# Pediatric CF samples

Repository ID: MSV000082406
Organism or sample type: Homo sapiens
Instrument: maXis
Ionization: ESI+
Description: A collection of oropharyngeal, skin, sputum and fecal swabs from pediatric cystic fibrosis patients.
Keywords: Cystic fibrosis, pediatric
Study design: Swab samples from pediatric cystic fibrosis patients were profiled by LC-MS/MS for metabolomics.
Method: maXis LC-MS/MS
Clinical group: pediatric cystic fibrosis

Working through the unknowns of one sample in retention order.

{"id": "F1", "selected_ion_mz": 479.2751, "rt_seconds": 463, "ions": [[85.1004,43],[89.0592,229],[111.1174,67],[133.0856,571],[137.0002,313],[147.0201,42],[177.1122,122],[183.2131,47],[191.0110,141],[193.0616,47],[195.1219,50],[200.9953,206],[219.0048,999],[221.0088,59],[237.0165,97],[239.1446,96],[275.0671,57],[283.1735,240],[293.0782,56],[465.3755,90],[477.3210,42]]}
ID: By mass alone: 133.0856 C6H13O3+, 89.0592 C4H9O2+. Often a marker: 133.0856 (polyethylene glycol unit), 89.0592 (polyethylene glycol unit); isomers are possible.

{"id": "F2", "selected_ion_mz": 326.3770, "rt_seconds": 463, "ions": [[118.0900,37],[125.0637,47],[127.0246,39],[131.0166,52],[131.0824,31],[137.0034,31],[181.0372,30],[183.0705,31],[184.2006,106],[186.2202,534,"C12H28N+"],[187.2291,36],[188.2088,28],[188.2374,36],[198.0824,35],[199.1110,45],[211.9739,25],[212.2283,38],[215.0180,30],[222.9079,42],[229.1030,31],[233.0219,35],[233.1246,34],[266.1496,34],[266.1929,30],[299.1832,27],[324.1970,27],[326.3782,999,"C22H48N+ precursor"]]}
ID: Tentatively Didecyl-dimethylammonium, CCCCCCCCCC[N+](C)(C)CCCCCCCCCC or a related isomer (C22H48N, [M]+). Likely class: Organonitrogen compounds.
Chance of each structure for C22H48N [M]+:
- Didecyl-dimethylammonium, CCCCCCCCCC[N+](C)(C)CCCCCCCCCC 62%
- other 38%

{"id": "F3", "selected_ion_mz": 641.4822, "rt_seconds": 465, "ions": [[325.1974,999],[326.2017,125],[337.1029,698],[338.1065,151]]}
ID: Ion formula C33H69O11+; adduct and structure open. This scan alone may not settle the call.

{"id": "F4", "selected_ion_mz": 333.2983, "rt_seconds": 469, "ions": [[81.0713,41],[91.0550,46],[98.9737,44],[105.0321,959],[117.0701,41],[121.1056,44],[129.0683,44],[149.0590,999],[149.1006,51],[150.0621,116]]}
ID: Best ion formula, uncertain: C19H41O4+. This scan alone may not settle the call.

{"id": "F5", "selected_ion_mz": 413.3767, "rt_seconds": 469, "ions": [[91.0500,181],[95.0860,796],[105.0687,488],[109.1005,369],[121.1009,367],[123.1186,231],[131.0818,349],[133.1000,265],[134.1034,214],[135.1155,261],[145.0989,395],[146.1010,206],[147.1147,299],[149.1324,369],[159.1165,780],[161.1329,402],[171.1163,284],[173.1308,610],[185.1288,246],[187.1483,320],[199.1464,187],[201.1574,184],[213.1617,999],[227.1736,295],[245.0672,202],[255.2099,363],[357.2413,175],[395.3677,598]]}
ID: Ion formula C29H49O+; adduct and structure open.

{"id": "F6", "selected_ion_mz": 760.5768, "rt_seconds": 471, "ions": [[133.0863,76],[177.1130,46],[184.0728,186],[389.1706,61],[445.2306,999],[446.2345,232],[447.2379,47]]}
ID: Likely formula C38H78O13 ([M+NH4]+, ion C38H82NO13+). Much of the strong signal is not assigned to this ion.

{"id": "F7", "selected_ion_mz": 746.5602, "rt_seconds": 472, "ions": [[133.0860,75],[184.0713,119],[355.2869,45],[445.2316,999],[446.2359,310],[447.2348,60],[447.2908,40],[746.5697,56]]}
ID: Best ion formula, uncertain: C37H80NO13+. Much of the strong signal is not assigned to this ion.

{"id": "F8", "selected_ion_mz": 423.2487, "rt_seconds": 473, "ions": [[134.9835,196,"C3H4O4P+"],[152.9940,737,"C3H6O5P+"],[162.9786,343,"C4H4O5P+"],[180.9888,999,"C4H6O6P+"],[198.9965,134]]}
ID: Tentatively dibutyl 2-dibutoxyphosphorylbutanedioate, CCCCOC(=O)CC(C(=O)OCCCC)P(=O)(OCCCC)OCCCC or a related isomer (C20H39O7P, [M+H]+). Likely class: Organic phosphonic acids and derivatives.
Chance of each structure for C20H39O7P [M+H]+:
- dibutyl 2-dibutoxyphosphorylbutanedioate, CCCCOC(=O)CC(C(=O)OCCCC)P(=O)(OCCCC)OCCCC 47%
- other 53%

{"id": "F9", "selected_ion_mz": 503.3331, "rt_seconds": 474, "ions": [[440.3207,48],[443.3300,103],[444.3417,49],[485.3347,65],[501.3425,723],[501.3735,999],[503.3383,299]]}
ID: Best ion formula, uncertain: C25H52KO7+. Another ion of the same compound would help confirm this. Much of the strong signal is not assigned to this ion.

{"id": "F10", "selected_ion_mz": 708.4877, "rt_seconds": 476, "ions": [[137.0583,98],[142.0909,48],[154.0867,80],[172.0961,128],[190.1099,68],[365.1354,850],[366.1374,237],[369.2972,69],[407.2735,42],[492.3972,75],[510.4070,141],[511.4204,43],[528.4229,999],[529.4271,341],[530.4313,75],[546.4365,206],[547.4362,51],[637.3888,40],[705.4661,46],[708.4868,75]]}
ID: Mass differences fit C6H10O5 to 546.4365, C6H12O6 to 528.4229.

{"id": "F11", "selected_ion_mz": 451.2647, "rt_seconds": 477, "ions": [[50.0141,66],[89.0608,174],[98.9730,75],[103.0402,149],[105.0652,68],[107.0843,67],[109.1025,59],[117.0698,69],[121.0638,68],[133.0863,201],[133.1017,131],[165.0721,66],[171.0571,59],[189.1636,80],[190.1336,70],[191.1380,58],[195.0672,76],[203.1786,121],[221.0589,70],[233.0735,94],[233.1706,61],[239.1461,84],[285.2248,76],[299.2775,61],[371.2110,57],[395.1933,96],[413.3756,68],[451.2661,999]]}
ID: By mass alone: 133.0863 C6H13O3+, 117.0698 C9H9+, 105.0652 C3H9N2O2+. Often a marker: 133.0863 (polyethylene glycol unit); isomers are possible.

{"id": "F12", "selected_ion_mz": 577.4081, "rt_seconds": 479, "ions": [[337.1042,86],[397.3452,999,"C28H45O+"],[398.3473,366],[399.3519,44],[575.4105,616],[577.4160,64]]}
ID: Best ion formula, uncertain: C34H57O7+. This scan alone may not settle the call.
Chance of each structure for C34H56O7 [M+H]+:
- CC(C)C(C)CCC(C)C1CCC2C3CC=C4CC(OC5OC(CO)C(O)C(O)C5O)CCC4(C)C3C(=O)CC12C 11%
- CC1CCC2(CC3CC4C5CCC6CC(OC7OC(CO)C(O)C(O)C7O)CCC6(C)C5CCC4(C)C3C2C)OC1 7%
- other 82%

{"id": "F13", "selected_ion_mz": 526.4304, "rt_seconds": 480, "ions": [[85.1022,101],[87.0450,54],[89.0587,625],[103.0752,48,"C5H11O2+"],[117.0922,158],[133.0854,999],[133.1505,75],[134.0859,50],[135.1085,62],[151.0948,57],[151.1445,54],[153.0515,59],[177.1104,230],[189.1642,88,"C14H21+"],[191.1812,58],[195.1299,101],[221.1922,51],[239.1450,53],[254.2030,50],[283.1746,145,"C12H27O7+"],[311.2535,76],[315.2905,61],[327.2001,250,"C14H31O8+"],[404.3146,48],[433.2495,53],[443.3058,53],[509.4077,82],[523.2585,55]]}
ID: Best ion formula, uncertain: C27H60NO8+. Likely class: Organooxygen compounds.

{"id": "F14", "selected_ion_mz": 599.3903, "rt_seconds": 481, "ions": [[89.0589,44],[125.0979,63],[164.9629,41],[193.0815,47],[255.2459,44],[277.2185,61],[311.2542,999,"C17H36NaO3+"],[312.2563,237],[355.2754,72],[365.1295,46],[365.1577,61],[388.2477,111]]}
ID: Best ion formula, uncertain: C34H56NaO7+. Another ion of the same compound would help confirm this.

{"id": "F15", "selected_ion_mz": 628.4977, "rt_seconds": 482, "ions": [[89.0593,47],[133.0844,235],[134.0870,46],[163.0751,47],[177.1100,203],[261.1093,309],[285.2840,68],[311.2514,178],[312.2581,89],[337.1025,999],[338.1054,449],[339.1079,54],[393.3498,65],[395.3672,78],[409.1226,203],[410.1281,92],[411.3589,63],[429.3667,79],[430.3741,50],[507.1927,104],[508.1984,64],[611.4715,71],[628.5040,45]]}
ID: Best ion formula, uncertain: C32H70NO10+. This spectrum alone may not be enough to confirm it.
